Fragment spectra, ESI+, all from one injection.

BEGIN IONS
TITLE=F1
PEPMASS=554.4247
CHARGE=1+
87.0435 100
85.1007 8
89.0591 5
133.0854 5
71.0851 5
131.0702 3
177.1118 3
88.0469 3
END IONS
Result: Tentatively CCCCCCCCCCCCOCCOCCOCCOCCOCCOCCOCCOC(C)=O or a related isomer (C28H56O9, [M+NH4]+). Eluted at 10.5 min.
Possible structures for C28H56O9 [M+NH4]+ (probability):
- 0.52 CCCCCCCCCCCCOCCOCCOCCOCCOCCOCCOCCOC(C)=O
- 0.48 not listed
Annotated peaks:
- 133.0854 C6H13O3+
- 89.0591 C4H9O2+
- 87.0435 C4H7O2+
- 85.1007 C6H13+
- 71.0851 C5H11+

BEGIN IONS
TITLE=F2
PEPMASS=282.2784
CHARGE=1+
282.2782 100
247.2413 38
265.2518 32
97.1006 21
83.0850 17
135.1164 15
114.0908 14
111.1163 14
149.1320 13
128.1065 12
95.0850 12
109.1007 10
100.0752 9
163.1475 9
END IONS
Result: A weak lead: FA 18:1 amide, C18H35NO, [M+H]+. Eluted at 10.7 min.
Annotated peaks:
- 282.2782 C18H36NO+ (precursor)
- 265.2518 C18H33O+ loss of NH3
- 247.2413 C18H31+ loss of H2O + NH3
- 149.1320 C11H17+ loss of C7H19NO
- 135.1164 C10H15+ loss of C8H21NO
- 128.1065 C7H14NO+ loss of C11H22
- 114.0908 C6H12NO+ loss of C12H24
- 111.1163 C8H15+ loss of C10H21NO
- 109.1007 C8H13+ loss of C10H23NO
- 100.0752 C5H10NO+ loss of C13H26
- 97.1006 C7H13+ loss of C11H23NO
- 95.0850 C7H11+ loss of C11H25NO
- 83.0850 C6H11+ loss of C12H25NO

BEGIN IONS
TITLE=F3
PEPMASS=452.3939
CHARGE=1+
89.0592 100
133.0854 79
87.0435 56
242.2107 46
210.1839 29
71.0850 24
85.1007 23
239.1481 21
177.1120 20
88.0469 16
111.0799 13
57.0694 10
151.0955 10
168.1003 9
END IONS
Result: Tentative composition C24H54NO6+. Eluted at 10.9 min.
Annotated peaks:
- 242.2107 C14H28NO2+
- 239.1481 C10H23O6+
- 210.1839 C13H24NO+
- 168.1003 C9H14NO2+
- 151.0955 C6H15O4+
- 111.0799 C7H11O+
- 87.0435 C4H7O2+
- 85.1007 C6H13+
- 71.0850 C5H11+
- 57.0694 C4H9+

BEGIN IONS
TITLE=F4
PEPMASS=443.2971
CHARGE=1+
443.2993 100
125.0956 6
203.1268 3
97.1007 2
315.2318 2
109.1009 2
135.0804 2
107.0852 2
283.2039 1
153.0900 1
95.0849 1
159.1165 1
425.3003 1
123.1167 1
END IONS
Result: Low-mass fragments fit 159.1165 C12H15+, 135.0804 C9H11O+, 125.0956 C8H13O+, 123.1167 C9H15+, 109.1009 C8H13+, 107.0852 C8H11+, 97.1007 C7H13+, 95.0849 C7H11+. Formula candidates: C22H44NaO7+ (73% of fragment height). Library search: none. Eluted at 10.4 min.

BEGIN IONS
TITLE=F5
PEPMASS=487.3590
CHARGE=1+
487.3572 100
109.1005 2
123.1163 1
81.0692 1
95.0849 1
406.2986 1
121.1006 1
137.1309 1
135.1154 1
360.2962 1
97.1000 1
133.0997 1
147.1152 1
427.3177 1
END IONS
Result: C25H52NaO7+; most likely C25H52O7 as [M+Na]+. No structure assigned. Class: Organooxygen compounds. Another ion of the same compound would help confirm this. Eluted at 10.6 min.
Annotated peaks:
- 487.3572 C25H52NaO7+ (precursor)
- 135.1154 C10H15+
- 133.0997 C10H13+
- 123.1163 C9H15+
- 121.1006 C9H13+
- 109.1005 C8H13+
- 97.1000 C7H13+
- 95.0849 C7H11+
- 81.0692 C6H9+

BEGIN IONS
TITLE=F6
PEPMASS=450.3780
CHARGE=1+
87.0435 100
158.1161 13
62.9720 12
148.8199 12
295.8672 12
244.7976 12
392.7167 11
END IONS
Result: Tentative composition C24H52NO6+. Eluted at 10.8 min.
Annotated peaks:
- 158.1161 C8H16NO2+
- 87.0435 C4H7O2+

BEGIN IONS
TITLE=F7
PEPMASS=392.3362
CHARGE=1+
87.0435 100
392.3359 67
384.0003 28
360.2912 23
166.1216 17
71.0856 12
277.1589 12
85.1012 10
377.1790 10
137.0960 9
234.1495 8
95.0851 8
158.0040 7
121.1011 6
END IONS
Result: Tentatively 2-[2-(2-tridecoxyethoxy)ethoxy]ethyl acetate, CCCCCCCCCCCCCOCCOCCOCCOC(C)=O or a related isomer (C21H42O5, [M+NH4]+). A better scan would help confirm this. Eluted at 10.8 min.
Possible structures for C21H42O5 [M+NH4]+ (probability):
- 0.60 2-[2-(2-tridecoxyethoxy)ethoxy]ethyl acetate, CCCCCCCCCCCCCOCCOCCOCCOC(C)=O
- 0.40 not listed
Annotated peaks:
- 392.3359 C21H46NO5+ (precursor)
- 166.1216 C10H16NO+
- 137.0960 C9H13O+
- 121.1011 C9H13+
- 95.0851 C7H11+
- 87.0435 C4H7O2+
- 85.1012 C6H13+
- 71.0856 C5H11+

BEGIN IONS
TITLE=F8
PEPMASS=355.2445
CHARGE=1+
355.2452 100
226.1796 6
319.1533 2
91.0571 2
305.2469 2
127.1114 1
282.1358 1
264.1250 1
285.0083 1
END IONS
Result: Ion formula C18H36NaO5+; adduct and structure open. Another ion of the same compound would help confirm this. Eluted at 10.5 min.

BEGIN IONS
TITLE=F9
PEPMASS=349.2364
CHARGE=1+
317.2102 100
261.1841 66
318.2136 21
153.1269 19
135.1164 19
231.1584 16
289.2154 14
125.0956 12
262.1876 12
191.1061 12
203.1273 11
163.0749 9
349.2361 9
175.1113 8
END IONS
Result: C21H33O4+; most likely C21H32O4 as [M+H]+. No structure assigned. Eluted at 10.5 min.
Annotated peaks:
- 349.2361 C21H33O4+ (precursor)
- 317.2102 C20H29O3+ loss of CH4O
- 289.2154 C19H29O2+ loss of C2H4O2
- 261.1841 C17H25O2+ loss of C4H8O2
- 231.1584 C12H23O4+ loss of C9H10
- 203.1273 C10H19O4+ loss of C11H14
- 191.1061 C12H15O2+ loss of C9H18O2
- 175.1113 C12H15O+ loss of C9H18O3
- 163.0749 C10H11O2+ loss of C11H22O2
- 153.1269 C10H17O+ loss of C11H16O3
- 135.1164 C10H15+
- 125.0956 C8H13O+

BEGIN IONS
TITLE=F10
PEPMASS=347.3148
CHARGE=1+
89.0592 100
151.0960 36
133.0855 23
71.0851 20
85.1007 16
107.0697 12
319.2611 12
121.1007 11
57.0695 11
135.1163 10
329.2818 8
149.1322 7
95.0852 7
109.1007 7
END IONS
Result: Tentatively 2-[2-(2-tetradecoxyethoxy)ethoxy]ethanol, CCCCCCCCCCCCCCOCCOCCOCCO or a related isomer (C20H42O4, [M+H]+). Eluted at 10.9 min.
Possible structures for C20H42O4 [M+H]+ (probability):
- 0.68 2-[2-(2-tetradecoxyethoxy)ethoxy]ethanol, CCCCCCCCCCCCCCOCCOCCOCCO
- 0.32 not listed
Annotated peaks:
- 151.0960 C6H15O4+ loss of C14H28
- 149.1322 C11H17+ loss of C9H26O4
- 135.1163 C10H15+
- 121.1007 C9H13+
- 109.1007 C8H13+
- 107.0697 C4H11O3+
- 95.0852 C7H11+
- 85.1007 C6H13+
- 71.0851 C5H11+
- 57.0695 C4H9+

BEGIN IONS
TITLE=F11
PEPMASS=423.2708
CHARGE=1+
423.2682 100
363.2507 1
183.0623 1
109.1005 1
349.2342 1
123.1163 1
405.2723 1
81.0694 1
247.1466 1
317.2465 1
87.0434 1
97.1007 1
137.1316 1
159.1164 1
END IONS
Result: Tentative composition C22H40NaO6+. Eluted at 10.6 min.
Annotated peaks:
- 423.2682 C22H40NaO6+ (precursor)
- 363.2507 C22H35O4+ loss of H5NaO2
- 349.2342 C19H34NaO4+ loss of C3H6O2
- 317.2465 C21H33O2+ loss of CH7NaO4
- 183.0623 C7H12NaO4+
- 159.1164 C12H15+
- 137.1316 C10H17+
- 123.1163 C9H15+
- 109.1005 C8H13+
- 97.1007 C7H13+
- 87.0434 C4H7O2+
- 81.0694 C6H9+

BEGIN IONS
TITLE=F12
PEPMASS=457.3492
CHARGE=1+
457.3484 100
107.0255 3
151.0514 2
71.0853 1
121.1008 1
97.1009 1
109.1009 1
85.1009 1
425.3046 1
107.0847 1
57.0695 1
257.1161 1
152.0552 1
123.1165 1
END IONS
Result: C24H50NaO6+; most likely C24H50O6 as [M+Na]+. No structure assigned. Another ion of the same compound would help confirm this. Eluted at 10.9 min.
Annotated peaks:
- 457.3484 C24H50NaO6+ (precursor)
- 123.1165 C9H15+
- 121.1008 C9H13+
- 109.1009 C8H13+
- 107.0847 C8H11+
- 97.1009 C7H13+
- 85.1009 C6H13+
- 71.0853 C5H11+
- 57.0695 C4H9+

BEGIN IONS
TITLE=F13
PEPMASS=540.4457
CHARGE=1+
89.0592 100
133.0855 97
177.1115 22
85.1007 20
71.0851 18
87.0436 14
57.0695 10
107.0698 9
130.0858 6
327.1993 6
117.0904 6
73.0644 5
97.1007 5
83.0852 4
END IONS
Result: Tentatively CCCCCCCCCCCCCCOCCOCCOCCOCCOCCOCCOCCO or a related isomer (C28H58O8, [M+NH4]+). Class: Organooxygen compounds. Eluted at 10.8 min.
Possible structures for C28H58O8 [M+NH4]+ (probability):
- 0.50 CCCCCCCCCCCCCCOCCOCCOCCOCCOCCOCCOCCO
- 0.50 not listed
Annotated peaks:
- 327.1993 C14H31O8+
- 117.0904 C6H13O2+
- 107.0698 C4H11O3+
- 97.1007 C7H13+
- 87.0436 C4H7O2+
- 85.1007 C6H13+
- 83.0852 C6H11+
- 73.0644 C4H9O+
- 71.0851 C5H11+
- 57.0695 C4H9+

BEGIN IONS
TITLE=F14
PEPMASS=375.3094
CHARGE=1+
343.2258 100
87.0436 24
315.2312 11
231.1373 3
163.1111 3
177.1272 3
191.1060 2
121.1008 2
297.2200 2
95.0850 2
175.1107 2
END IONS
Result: Ion formula C21H43O5+; adduct and structure open. A better scan would help confirm this. Much of the strong signal is not assigned to this ion. Eluted at 10.8 min.

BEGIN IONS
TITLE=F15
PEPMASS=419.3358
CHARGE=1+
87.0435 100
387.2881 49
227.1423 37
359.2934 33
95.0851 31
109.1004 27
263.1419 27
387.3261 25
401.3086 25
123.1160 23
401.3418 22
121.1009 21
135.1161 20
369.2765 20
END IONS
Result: C23H47O6+; most likely C23H46O6 as [M+H]+. No structure assigned. A better scan would help confirm this. Eluted at 10.7 min.
Possible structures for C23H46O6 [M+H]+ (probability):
- 0.21 2-[2-[2-(2-tridecoxyethoxy)ethoxy]ethoxy]ethyl acetate, CCCCCCCCCCCCCOCCOCCOCCOCCOC(C)=O
- 0.03 CCCCOCCOCCOCCOCCCC(=O)OCCC(C)CC(C)(C)C
- 0.76 not listed
Annotated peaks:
- 135.1161 C10H15+
- 123.1160 C9H15+
- 121.1009 C9H13+
- 109.1004 C8H13+
- 95.0851 C7H11+
- 87.0435 C4H7O2+

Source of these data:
Acquired on: Q Exactive
Sample: run type: standard
Data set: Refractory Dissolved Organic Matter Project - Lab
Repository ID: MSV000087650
